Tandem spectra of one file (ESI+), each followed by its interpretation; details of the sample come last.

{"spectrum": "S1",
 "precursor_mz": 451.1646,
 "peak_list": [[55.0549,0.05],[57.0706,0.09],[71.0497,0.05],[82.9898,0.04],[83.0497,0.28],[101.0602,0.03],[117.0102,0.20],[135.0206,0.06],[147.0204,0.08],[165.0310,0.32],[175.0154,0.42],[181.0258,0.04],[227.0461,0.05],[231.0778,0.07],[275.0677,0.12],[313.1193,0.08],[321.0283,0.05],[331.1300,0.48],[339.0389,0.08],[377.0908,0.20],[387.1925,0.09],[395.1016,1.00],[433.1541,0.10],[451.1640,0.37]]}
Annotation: Tentative composition C19H33O8P2+. Energy setting: 30.

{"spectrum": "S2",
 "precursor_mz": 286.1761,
 "peak_list": [[58.0658,0.03],[70.0656,0.03],[84.9002,0.03],[100.0758,0.05,"C5H10NO+ loss of C8H14N2O3"],[143.1179,1.00,"C7H15N2O+ loss of C6H9NO3"],[171.1126,0.36,"C8H15N2O2+ loss of C5H9NO2"],[183.7995,0.04],[209.2044,0.04],[227.1013,0.06],[286.1758,0.60,"precursor"]]}
Annotation: Tentative composition C13H24N3O4+. Likely class: Carboxylic acids and derivatives. (p = 0.65). Energy setting: 30.

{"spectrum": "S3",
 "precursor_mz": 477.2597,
 "peak_list": [[64.0510,0.06],[69.0341,0.24,"C4H5O+"],[72.0815,0.11,"C4H10N+"],[83.0497,0.19,"C5H7O+"],[107.0771,0.06],[107.0859,0.18,"C8H11+"],[111.0444,0.33,"C6H7O2+"],[119.0861,0.13,"C9H11+"],[129.0547,0.22,"C6H9O3+"],[134.0964,1.00,"C9H12N+"],[135.0805,0.54,"C9H11O+"],[151.1230,0.12,"C9H15N2+"],[175.0603,0.11,"C7H11O5+"],[179.1178,0.09,"C10H15N2O+"],[188.1433,0.12,"C13H18N+"],[275.0225,0.05],[279.1138,0.06],[285.1954,0.08],[298.8225,0.05],[309.1328,0.34],[361.3277,0.06],[459.2491,0.19,"C25H35N2O6+ loss of H2O"],[477.2601,0.70,"precursor"]]}
Annotation: Tentative composition C25H37N2O7+. (p = 0.53). Energy setting: 30.

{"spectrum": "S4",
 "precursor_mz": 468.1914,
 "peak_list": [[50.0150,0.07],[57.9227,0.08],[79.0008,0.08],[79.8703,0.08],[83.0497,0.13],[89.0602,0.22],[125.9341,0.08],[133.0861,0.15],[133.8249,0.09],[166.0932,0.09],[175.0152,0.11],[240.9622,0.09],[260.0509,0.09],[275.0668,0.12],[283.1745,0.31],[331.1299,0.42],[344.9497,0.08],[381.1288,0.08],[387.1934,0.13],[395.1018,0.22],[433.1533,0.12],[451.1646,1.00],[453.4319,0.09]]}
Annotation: Fragments with one fitting formula: 133.0861 C6H13O3+, 89.0602 C4H9O2+, 83.0497 C5H7O+. Possible markers: 133.0861 (polyethylene glycol unit), 89.0602 (polyethylene glycol unit). Energy setting: 30.

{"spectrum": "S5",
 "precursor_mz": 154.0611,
 "peak_list": [[66.9477,0.01],[69.0452,0.02,"C3H5N2+ loss of C3H3NO2"],[72.0450,0.01,"C3H6NO+ loss of C3H2N2O"],[83.0610,0.05,"C4H7N2+ loss of C2HNO2"],[89.9087,0.01],[95.0244,0.08,"C4H3N2O+ loss of C2H5NO"],[97.0399,0.03,"C4H5N2O+ loss of C2H3NO"],[110.0715,0.01,"C5H8N3+ loss of CO2"],[111.0555,0.02,"C5H7N2O+ loss of HNCO"],[125.0582,0.01],[136.0504,0.24,"C6H6N3O+ loss of H2O"],[137.0343,0.02,"C6H5N2O2+ loss of NH3"],[154.0609,1.00,"precursor"]]}
Annotation: Ion C6H8N3O2+, likely [M+H]+ of C6H7N3O2; structure open. (p = 0.83). Energy setting: 30.

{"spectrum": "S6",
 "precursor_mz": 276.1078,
 "peak_list": [[67.9656,0.04],[69.0341,0.04],[84.0448,0.09,"C4H6NO+ loss of C7H12O6"],[94.0321,0.04],[96.0448,0.07,"C5H6NO+ loss of C6H12O6"],[98.0603,0.11,"C5H8NO+ loss of C6H10O6"],[109.0282,0.05,"C6H5O2+ loss of C5H13NO5"],[126.0551,0.25,"C6H8NO2+ loss of C5H10O5"],[138.0549,1.00,"C7H8NO2+ loss of C4H10O5"],[144.0653,0.23,"C6H10NO3+ loss of C5H8O4"],[168.0655,0.24,"C8H10NO3+ loss of C3H8O4"],[168.9306,0.04],[186.0761,0.11,"C8H12NO4+ loss of C3H6O3"],[246.7737,0.04],[276.1072,0.07,"precursor"]]}
Annotation: Likely N-Acetylmuramic Acid, CC(=O)NC1C(O)OC(CO)C(O)C1OC(C)C(=O)O (C11H19NO8, [M+H-H2O]+). (p = 0.77). Energy setting: 30.
Ranked candidates: N-Acetylmuramic Acid, CC(=O)NC1C(O)OC(CO)C(O)C1OC(C)C(=O)O as [M+H-H2O]+: 77%; CC(O)=NC1C2OCC(O2)C(O)C1OC(C)C(=O)O as [M+H]+: 13%; something else: 10%

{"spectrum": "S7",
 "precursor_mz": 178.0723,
 "peak_list": [[58.0657,0.01],[59.0497,0.01],[61.9671,0.01],[71.0498,0.01],[82.0062,0.01],[87.9687,0.01],[88.0221,0.05],[91.0548,0.01],[119.0492,0.02],[123.0666,0.01,"C5H7N4+ loss of C2HNO"],[148.0619,0.03,"C6H6N5+ loss of CH2O"],[149.0696,0.05,"C6H7N5+•"],[150.0773,0.09,"C6H8N5+ loss of CO"],[160.1327,0.01],[161.0456,0.01,"C7H5N4O+ loss of NH3"],[178.0722,1.00,"precursor"]]}
Annotation: Ion C7H8N5O+, likely [M+H]+ of C7H7N5O; structure open. (p = 0.87). Energy setting: 30.
Ranked candidates for C7H7N5O [M+H]+: 2-(7H-purin-6-ylamino)acetaldehyde, O=CCNc1ncnc2nc[nH]c12: 27%; 2-(6-aminopurin-9-yl)acetaldehyde, Nc1ncnc2c1ncn2CC=O: 9%; something else: 64%

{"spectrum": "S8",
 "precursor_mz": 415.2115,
 "peak_list": [[119.0857,1.00,"C9H11+"]]}
Annotation: Composition C24H31O6+; not identified further. (p = 0.95). Energy setting: 30.
Ranked candidates: Schizandrin, COc1cc2c(c(OC)c1OC)-c1c(cc(OC)c(OC)c1OC)CC(C)(O)C(C)C2 as [M+H-H2O]+: 29%; CCc1ccc(C2OC3COC(c4ccc(CC)cc4)OC3C(C(O)CO)O2)cc1 as [M+H]+: 3%; Dimethyldibenzylidene sorbitol, Cc1ccc(C2OC3COC(c4ccc(C)c(C)c4)OC3C(C(O)CO)O2)cc1C as [M+H]+: 3%; something else: 65%
